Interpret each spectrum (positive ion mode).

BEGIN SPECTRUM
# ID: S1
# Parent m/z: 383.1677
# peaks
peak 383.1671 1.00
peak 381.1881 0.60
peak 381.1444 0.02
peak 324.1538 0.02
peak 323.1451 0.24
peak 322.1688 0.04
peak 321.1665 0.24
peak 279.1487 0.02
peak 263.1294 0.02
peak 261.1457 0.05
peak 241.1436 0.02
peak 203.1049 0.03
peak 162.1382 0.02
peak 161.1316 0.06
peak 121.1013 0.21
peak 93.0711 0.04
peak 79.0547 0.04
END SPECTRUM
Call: Ion C17H28NaO8+, likely [M+Na]+ of C17H28O8; structure open. Class: Carboxylic acids and derivatives. Eluted at 3.1 min.
Fragment ions: 79.0547 C6H7+; 121.1013 C9H13+; 161.1316 C12H17+; 203.1049 C11H16NaO2+ loss of C6H12O6; 261.1457 C14H22NaO3+ loss of C3H6O5; 321.1665 C16H26NaO5+ loss of CH2O3; 323.1451 C15H24NaO6+ loss of C2H4O2; 383.1671 C17H28NaO8+ precursor
Possible structures for C17H28O8 [M+Na]+ (probability): 4,6,8-triacetyloxynonan-2-yl acetate, CC(=O)OC(C)CC(CC(CC(C)OC(C)=O)OC(C)=O)OC(C)=O, p=0.25; [5-acetyloxy-3,3-bis(2-acetyloxyethyl)pentyl] acetate, CC(=O)OCCC(CCOC(C)=O)(CCOC(C)=O)CCOC(C)=O, p=0.23; [(2R,3R,4R,5S)-3,4,5-triacetyloxynonan-2-yl] acetate, CCCCC(OC(C)=O)C(OC(C)=O)C(OC(C)=O)C(C)OC(C)=O, p=0.08; none of these, p=0.44

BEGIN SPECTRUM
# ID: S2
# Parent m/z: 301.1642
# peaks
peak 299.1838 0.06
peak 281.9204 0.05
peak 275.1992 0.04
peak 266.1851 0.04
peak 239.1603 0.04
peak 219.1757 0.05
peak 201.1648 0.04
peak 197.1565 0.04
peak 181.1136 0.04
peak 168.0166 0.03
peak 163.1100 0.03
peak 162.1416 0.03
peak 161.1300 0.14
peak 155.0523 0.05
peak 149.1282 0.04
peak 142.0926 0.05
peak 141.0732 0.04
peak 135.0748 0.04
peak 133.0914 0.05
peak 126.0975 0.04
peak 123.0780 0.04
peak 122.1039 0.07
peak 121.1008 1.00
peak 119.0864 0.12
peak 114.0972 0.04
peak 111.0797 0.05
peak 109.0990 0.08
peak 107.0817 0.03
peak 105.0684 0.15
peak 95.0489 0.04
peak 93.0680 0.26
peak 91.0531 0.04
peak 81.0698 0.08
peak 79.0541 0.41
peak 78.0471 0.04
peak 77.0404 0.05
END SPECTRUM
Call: Ion formula probably C15H25O6+. This scan alone may not settle the call. Eluted at 3.1 min.
Fragment ions: 79.0541 C6H7+; 81.0698 C6H9+; 111.0797 C7H11O+ loss of C8H14O5; 119.0864 C9H11+ loss of C6H14O6; 121.1008 C9H13+ loss of C6H12O6

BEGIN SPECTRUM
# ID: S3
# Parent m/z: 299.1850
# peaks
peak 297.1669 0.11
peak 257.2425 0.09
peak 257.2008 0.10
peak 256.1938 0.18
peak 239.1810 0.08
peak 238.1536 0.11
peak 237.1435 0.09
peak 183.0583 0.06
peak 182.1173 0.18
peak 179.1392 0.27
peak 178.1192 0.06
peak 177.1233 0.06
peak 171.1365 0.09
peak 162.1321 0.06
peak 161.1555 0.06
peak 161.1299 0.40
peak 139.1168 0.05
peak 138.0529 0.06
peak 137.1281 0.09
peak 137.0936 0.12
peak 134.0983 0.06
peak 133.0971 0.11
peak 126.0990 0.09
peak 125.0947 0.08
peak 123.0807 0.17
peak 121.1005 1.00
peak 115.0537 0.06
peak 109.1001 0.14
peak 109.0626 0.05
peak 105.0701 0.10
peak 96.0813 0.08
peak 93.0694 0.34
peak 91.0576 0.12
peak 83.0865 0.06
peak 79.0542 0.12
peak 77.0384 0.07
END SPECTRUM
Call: Ion formula probably C16H27O5+. Eluted at 3.2 min.
Fragment ions: 77.0384 C6H5+; 79.0542 C6H7+; 83.0865 C6H11+; 93.0694 C7H9+; 105.0701 C8H9+ loss of C8H18O5; 109.1001 C8H13+ loss of C8H14O5; 115.0537 C9H7+ loss of C7H20O5; 121.1005 C9H13+ loss of C7H14O5; 123.0807 C8H11O+ loss of C8H16O4
Possible structures for C16H26O5 [M+H]+ (probability): COC1OC(OC(C)=O)C23OCCC2C(C)CCC3C1C, p=0.21; CC1(C)OC2CCC3(C)OC(=O)OCC3C2(C)CCC1O, p=0.10; CC(=O)OCCCC12OC1(C)CC(OC(C)=O)CC2(C)C, p=0.04; none of these, p=0.65

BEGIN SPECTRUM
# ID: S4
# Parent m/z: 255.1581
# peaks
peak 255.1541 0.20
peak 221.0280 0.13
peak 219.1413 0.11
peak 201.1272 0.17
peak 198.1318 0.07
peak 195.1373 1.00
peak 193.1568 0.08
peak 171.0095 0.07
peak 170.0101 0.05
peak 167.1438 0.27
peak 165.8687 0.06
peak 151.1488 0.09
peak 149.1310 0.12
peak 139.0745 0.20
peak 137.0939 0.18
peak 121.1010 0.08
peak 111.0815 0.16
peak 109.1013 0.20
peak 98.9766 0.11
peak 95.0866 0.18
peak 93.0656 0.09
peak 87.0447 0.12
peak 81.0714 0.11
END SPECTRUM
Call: Ion formula probably C14H23O4+. This scan alone may not settle the call. Eluted at 3.2 min.
Fragment ions: 87.0447 C4H7O2+ loss of C10H16O2; 109.1013 C8H13+ loss of C6H10O4; 121.1010 C9H13+ loss of C5H10O4; 139.0745 C8H11O2+ loss of C6H12O2; 151.1488 C11H19+ loss of C3H4O4; 167.1438 C11H19O+ loss of C3H4O3; 195.1373 C12H19O2+ loss of C2H4O2; 201.1272 C14H17O+ loss of 3 H2O

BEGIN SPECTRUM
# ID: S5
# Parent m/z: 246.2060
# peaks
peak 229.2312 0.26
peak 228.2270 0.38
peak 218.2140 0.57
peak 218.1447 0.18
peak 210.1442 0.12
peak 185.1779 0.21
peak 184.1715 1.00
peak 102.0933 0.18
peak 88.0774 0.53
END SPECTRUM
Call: Ion formula probably C13H28NO3+. Eluted at 3.2 min.

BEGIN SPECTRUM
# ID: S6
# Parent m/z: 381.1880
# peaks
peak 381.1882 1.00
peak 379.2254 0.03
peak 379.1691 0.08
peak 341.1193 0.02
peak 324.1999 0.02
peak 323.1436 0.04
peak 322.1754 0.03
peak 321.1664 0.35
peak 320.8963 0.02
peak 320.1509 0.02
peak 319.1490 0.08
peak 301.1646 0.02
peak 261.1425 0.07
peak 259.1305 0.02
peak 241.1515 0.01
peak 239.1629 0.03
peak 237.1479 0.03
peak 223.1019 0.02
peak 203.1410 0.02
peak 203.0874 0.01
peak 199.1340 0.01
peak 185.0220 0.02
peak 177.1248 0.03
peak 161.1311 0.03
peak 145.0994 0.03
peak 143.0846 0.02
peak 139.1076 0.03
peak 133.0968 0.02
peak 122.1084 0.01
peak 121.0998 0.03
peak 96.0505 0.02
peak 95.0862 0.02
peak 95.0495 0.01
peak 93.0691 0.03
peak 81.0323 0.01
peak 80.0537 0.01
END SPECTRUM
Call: Ion formula probably C18H30NaO7+. This scan alone may not settle the call. Eluted at 3.2 min.
Fragment ions: 93.0691 C7H9+; 95.0862 C7H11+; 143.0846 C11H11+; 177.1248 C10H18NaO+; 199.1340 C11H19O3+ loss of C7H11NaO4; 203.1410 C12H20NaO+ loss of C6H10O6; 237.1479 C14H21O3+ loss of C4H9NaO4; 259.1305 C14H20NaO3+ loss of C4H10O4; 301.1646 C15H25O6+ loss of C3H5NaO; 321.1664 C16H26NaO5+ loss of C2H4O2; 381.1882 C18H30NaO7+ precursor

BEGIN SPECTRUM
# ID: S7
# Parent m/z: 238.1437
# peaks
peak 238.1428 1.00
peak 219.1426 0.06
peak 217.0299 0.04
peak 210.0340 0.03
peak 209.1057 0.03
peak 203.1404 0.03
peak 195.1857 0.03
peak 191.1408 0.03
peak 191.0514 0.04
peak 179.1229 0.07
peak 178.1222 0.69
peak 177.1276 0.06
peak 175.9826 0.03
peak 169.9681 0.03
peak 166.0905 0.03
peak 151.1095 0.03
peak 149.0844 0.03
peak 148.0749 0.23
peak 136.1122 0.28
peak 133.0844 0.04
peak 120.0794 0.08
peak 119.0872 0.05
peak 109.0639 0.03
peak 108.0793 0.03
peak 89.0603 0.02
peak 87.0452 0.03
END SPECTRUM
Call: Ion C13H20NO3+, likely [M+H]+ of C13H19NO3; structure open. This scan alone may not settle the call. Eluted at 3.2 min.
Fragment ions: 109.0639 C7H9O+ loss of C6H11NO2; 136.1122 C9H14N+ loss of C4H6O3; 148.0749 C9H10NO+ loss of C4H10O2; 177.1276 C12H17O+ loss of CH3NO2; 178.1222 C11H16NO+ loss of C2H4O2; 238.1428 C13H20NO3+ precursor

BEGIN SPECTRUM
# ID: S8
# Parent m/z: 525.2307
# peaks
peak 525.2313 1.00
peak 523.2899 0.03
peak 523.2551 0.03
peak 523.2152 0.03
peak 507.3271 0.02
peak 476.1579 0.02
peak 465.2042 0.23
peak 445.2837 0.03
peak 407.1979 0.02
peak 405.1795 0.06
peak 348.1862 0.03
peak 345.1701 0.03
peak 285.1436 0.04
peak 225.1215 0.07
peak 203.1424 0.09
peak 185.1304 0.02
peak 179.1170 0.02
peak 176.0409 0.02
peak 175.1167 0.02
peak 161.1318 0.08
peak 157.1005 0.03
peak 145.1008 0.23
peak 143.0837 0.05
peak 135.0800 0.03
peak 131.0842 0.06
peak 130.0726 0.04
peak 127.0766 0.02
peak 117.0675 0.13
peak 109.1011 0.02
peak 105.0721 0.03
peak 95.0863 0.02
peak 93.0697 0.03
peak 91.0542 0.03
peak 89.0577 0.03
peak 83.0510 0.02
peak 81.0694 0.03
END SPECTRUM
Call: Ion formula probably C24H38NaO11+. Eluted at 3.2 min.

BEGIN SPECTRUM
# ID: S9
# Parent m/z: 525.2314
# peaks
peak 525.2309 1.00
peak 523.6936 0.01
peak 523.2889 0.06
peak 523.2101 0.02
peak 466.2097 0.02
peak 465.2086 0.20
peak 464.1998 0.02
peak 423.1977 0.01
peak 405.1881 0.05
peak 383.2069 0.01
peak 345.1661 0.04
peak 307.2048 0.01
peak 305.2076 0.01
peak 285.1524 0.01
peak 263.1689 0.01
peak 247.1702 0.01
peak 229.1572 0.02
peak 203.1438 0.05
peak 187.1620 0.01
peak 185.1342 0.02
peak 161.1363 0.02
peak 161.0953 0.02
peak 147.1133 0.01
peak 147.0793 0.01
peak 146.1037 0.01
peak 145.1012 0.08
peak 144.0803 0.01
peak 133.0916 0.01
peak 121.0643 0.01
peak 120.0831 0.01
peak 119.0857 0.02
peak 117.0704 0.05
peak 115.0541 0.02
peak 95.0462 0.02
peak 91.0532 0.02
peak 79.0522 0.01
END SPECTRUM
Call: Ion formula probably C24H38NaO11+. Eluted at 3.2 min.
Fragment ions: 91.0532 C7H7+; 95.0462 C4H8NaO+; 115.0541 C9H7+; 117.0704 C9H9+; 119.0857 C9H11+; 121.0643 C8H9O+; 145.1012 C11H13+; 147.0793 C10H11O+; 161.0953 C11H13O+; 203.1438 C14H19O+; 247.1702 C16H23O2+; 285.1524 C11H25O8+; 305.2076 C17H30NaO3+; 345.1661 C18H26NaO5+ loss of C6H12O6; 383.2069 C20H31O7+ loss of C4H7NaO4; 423.1977 C20H32NaO8+ loss of C4H6O3; 465.2086 C22H34NaO9+ loss of C2H4O2; 525.2309 C24H38NaO11+ precursor

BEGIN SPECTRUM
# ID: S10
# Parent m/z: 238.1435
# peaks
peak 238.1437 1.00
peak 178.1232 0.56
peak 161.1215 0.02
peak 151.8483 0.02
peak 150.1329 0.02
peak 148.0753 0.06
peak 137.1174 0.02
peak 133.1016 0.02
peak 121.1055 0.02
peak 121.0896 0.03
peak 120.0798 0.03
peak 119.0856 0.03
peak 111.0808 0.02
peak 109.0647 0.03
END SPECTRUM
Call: Ion C13H20NO3+, likely [M+H]+ of C13H19NO3; structure open. Eluted at 3.2 min.
Fragment ions: 109.0647 C7H9O+ loss of C6H11NO2; 119.0856 C9H11+ loss of C4H9NO3; 120.0798 C8H10N+ loss of C5H10O3; 148.0753 C9H10NO+ loss of C4H10O2; 178.1232 C11H16NO+ loss of C2H4O2; 238.1437 C13H20NO3+ precursor

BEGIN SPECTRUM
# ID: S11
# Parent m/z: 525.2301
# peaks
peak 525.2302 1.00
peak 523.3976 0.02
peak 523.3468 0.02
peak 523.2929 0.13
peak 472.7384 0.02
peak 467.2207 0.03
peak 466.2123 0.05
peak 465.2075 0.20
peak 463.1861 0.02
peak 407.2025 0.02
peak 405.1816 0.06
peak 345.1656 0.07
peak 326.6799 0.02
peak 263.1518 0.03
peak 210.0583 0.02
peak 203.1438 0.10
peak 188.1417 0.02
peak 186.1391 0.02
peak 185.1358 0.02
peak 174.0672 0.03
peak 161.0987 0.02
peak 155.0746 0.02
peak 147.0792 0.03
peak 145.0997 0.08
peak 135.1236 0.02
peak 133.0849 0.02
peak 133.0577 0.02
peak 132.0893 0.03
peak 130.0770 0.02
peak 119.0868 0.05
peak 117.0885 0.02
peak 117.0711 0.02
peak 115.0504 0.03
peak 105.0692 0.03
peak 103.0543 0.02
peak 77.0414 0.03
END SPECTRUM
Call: Ion formula probably C24H38NaO11+. This scan alone may not settle the call. Eluted at 3.2 min.

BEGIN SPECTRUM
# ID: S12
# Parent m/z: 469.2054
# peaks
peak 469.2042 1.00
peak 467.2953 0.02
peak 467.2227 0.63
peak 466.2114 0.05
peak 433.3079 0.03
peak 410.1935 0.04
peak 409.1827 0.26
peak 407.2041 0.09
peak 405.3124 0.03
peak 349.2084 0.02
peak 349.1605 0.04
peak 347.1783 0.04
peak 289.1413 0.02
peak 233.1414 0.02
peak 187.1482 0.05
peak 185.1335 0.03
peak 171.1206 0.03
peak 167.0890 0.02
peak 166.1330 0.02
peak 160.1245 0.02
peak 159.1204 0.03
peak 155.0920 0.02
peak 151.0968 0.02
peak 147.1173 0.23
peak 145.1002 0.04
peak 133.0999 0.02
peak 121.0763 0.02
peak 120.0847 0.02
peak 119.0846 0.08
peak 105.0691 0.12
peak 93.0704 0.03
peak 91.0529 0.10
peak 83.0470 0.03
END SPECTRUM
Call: Ion C21H34NaO10+, likely [M+Na]+ of C21H34O10; structure open. This scan alone may not settle the call. Eluted at 3.2 min.
Fragment ions: 83.0470 C3H8NaO+; 93.0704 C7H9+; 105.0691 C8H9+; 119.0846 C9H11+; 145.1002 C11H13+; 147.1173 C11H15+; 185.1335 C14H17+; 187.1482 C14H19+; 349.1605 C17H26NaO6+ loss of C4H8O4; 407.2041 C20H32NaO7+ loss of CH2O3; 409.1827 C19H30NaO8+ loss of C2H4O2; 469.2042 C21H34NaO10+ precursor

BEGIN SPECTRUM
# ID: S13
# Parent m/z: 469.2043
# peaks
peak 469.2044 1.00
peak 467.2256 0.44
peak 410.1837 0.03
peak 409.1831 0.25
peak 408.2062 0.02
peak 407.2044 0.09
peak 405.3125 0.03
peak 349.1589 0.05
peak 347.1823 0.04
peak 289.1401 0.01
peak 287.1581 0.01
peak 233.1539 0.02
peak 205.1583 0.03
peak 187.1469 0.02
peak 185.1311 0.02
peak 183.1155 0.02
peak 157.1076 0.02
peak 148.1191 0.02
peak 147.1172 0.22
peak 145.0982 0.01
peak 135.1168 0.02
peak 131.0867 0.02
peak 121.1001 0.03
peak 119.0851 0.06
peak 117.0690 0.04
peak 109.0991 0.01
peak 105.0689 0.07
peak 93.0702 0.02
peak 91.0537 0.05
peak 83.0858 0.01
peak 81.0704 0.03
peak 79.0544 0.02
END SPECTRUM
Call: Ion C21H34NaO10+, likely [M+Na]+ of C21H34O10; structure open. This ion alone may not settle the call. Eluted at 3.3 min.
Fragment ions: 79.0544 C6H7+; 81.0704 C6H9+; 91.0537 C7H7+; 93.0702 C7H9+; 105.0689 C8H9+; 117.0690 C9H9+; 119.0851 C9H11+; 121.1001 C9H13+; 147.1172 C11H15+; 205.1583 C14H21O+; 233.1539 C15H21O2+; 347.1823 C18H28NaO5+ loss of C3H6O5; 407.2044 C20H32NaO7+ loss of CH2O3; 409.1831 C19H30NaO8+ loss of C2H4O2; 469.2044 C21H34NaO10+ precursor

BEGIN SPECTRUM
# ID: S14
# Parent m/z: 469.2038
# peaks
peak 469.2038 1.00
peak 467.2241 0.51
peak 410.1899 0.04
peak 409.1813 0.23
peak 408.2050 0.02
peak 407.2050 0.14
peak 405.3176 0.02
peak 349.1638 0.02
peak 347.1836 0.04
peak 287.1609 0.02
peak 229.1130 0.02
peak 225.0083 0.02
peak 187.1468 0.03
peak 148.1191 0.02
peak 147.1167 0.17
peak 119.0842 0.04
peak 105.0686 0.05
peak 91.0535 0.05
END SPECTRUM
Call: Composition C21H34NaO10+; not identified further. This ion alone may not settle the call. Eluted at 3.3 min.

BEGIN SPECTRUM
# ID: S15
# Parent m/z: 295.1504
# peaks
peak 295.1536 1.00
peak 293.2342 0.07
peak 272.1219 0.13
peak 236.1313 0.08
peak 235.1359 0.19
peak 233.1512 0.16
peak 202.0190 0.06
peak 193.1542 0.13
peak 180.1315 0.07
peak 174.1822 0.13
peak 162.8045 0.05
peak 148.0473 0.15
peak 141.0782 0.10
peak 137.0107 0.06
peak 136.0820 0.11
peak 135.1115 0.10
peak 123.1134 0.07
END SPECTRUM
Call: Composition C14H24NaO5+; not identified further. This scan alone may not settle the call. Eluted at 3.3 min.

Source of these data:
Organism: Homo sapiens
Mass spectrometer: maXis
Preparation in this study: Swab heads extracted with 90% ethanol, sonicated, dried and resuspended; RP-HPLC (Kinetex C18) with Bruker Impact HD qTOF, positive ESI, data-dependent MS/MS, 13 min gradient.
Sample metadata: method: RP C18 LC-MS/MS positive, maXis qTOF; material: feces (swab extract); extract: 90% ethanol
Dataset: AMG 500 antibiotics 09222016
Accession: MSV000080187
